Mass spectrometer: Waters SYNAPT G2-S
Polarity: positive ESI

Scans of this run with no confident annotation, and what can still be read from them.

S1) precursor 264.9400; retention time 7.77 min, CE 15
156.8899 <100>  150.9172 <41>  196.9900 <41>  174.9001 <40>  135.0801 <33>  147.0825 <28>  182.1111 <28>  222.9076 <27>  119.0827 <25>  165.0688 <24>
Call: No annotation.

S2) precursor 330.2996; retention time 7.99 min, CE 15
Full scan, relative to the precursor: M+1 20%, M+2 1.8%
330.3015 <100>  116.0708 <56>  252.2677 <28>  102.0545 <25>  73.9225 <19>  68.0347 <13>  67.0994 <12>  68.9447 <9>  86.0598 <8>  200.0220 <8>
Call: Tentative composition C19H40NO3+.

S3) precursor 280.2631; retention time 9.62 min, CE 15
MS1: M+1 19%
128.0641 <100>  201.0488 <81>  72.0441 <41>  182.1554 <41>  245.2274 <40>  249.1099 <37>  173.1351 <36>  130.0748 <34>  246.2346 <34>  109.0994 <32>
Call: Losses from the precursor: H2O + NH3 to 245.2274.
